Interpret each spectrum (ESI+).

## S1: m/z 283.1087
120.045 3
128.050 56 C9H6N+ (C7H9NO3 lost)
129.053 5
146.060 100 C9H8NO+ (C7H7NO2 lost)
147.064 9
Identity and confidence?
C16H15N2O3+; most likely C16H14N2O3 as [M+H]+. No structure assigned. Estimated probability 0.87. Retention time: 7.4 min.

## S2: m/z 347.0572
148.040 27 C8H6NO2+ (C6H11Cl2NO2 lost)
149.048 31 C5H10ClN2O+ (C9H7ClO3 lost)
150.055 45 C8H8NO2+ (C6H9Cl2NO2 lost)
175.063 31 C7H12ClN2O+ (C7H5ClO3 lost)
176.047 73 C7H11ClNO2+ (C7H6ClNO2 lost)
222.032 14 C11H9ClNO2+ (C3H8ClNO2 lost)
258.993 26 C11H9Cl2O3+ (C3H8N2O lost)
276.019 100 C11H12Cl2NO3+ (C3H5NO lost)
278.017 48
347.056 81 C14H17Cl2N2O4+ precursor
Annotation?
C14H17Cl2N2O4+; most likely C14H16Cl2N2O4 as [M+H]+. No structure assigned. Estimated probability 0.78. Retention time: 5.6 min.
Structure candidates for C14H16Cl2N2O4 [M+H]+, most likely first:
CC(N)C(=O)NC1c2cccc(O)c2C(=O)OC1(C)C(Cl)Cl 23%
not listed 77%

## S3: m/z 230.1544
130.065 2 C9H8N+ (C6H12O lost)
144.081 10 C10H10N+ (C5H10O lost)
145.088 3
160.075 2
172.076 2
173.084 53
174.087 7
186.091 3 C12H12NO+ (C3H8 lost)
187.097 1
230.154 100 C15H20NO+ precursor
Best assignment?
Tentatively 3-Methyl-2-pentyl-1H-quinolin-4-one, CCCCCc1[nH]c2ccccc2c(=O)c1C (C15H19NO, [M+H]+). Likely class: Quinolines and derivatives. Estimated probability 0.62. Retention time: 7.7 min.
Structure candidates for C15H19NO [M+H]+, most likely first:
3-Methyl-2-pentyl-1H-quinolin-4-one, CCCCCc1[nH]c2ccccc2c(=O)c1C 62%
1-Methyl-2-pentyl-4(1H)-quinolinone, CCCCCc1cc(=O)c2ccccc2n1C 4%
2-methyl-3-pentyl-1H-quinolin-4-one, CCCCCc1c(C)[nH]c2ccccc2c1=O 4%
not listed 30%

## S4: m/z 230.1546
130.066 3 C9H8N+ (C6H12O lost)
144.081 10 C10H10N+ (C5H10O lost)
145.088 3
172.074 1
173.084 56
174.087 7
186.092 3 C12H12NO+ (C3H8 lost)
187.098 2
230.154 100 C15H20NO+ precursor
What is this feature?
Tentatively 3-Methyl-2-pentyl-1H-quinolin-4-one, CCCCCc1[nH]c2ccccc2c(=O)c1C (C15H19NO, [M+H]+). Likely class: Quinolines and derivatives. Estimated probability 0.62. Retention time: 7.7 min.
Structure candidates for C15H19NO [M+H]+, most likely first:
3-Methyl-2-pentyl-1H-quinolin-4-one, CCCCCc1[nH]c2ccccc2c(=O)c1C 62%
1-Methyl-2-pentyl-4(1H)-quinolinone, CCCCCc1cc(=O)c2ccccc2n1C 4%
2-methyl-3-pentyl-1H-quinolin-4-one, CCCCCc1c(C)[nH]c2ccccc2c1=O 4%
not listed 30%

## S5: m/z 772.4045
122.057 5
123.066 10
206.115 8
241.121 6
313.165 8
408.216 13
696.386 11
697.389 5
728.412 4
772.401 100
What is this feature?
Precursor loses CO2 to 728.412. Retention time: 8.1 min.

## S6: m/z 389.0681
86.060 50 C4H8NO+
114.055 100 C5H8NO2+
150.055 5 C8H8NO2+
159.042 6
176.048 24 C7H11ClNO2+
223.014 7
258.992 18 C11H9Cl2O3+ (C5H10N2O2 lost)
260.989 7 C14H7Cl2O+ (C2H12N2O4 lost)
276.019 31 C11H12Cl2NO3+ (C5H7NO2 lost)
278.016 15 C14H10Cl2NO+ (C2H9NO4 lost)
Which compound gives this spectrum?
C16H19Cl2N2O5+; most likely C16H18Cl2N2O5 as [M+H]+. No structure assigned. Estimated probability 0.76. Retention time: 6.9 min.

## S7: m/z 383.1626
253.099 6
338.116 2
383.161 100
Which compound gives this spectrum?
C16H28N2NaO5S+; most likely C16H28N2O5S as [M+Na]+. No structure assigned. This ion alone may not settle the call. Estimated probability 0.76. Retention time: 5.9 min.

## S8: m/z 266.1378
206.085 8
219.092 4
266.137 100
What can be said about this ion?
Ion formula C12H21NNaO4+; adduct and structure open. This ion alone may not settle the call. Retention time: 5.4 min.

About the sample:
Organism: Burkholderia
MS platform: impact
Sample: extract: ethyl acetate; time: 24 h; strain: Burkholderia multivorans CF-1; medium: LB
Title: Burkholderia trimethoprim LB
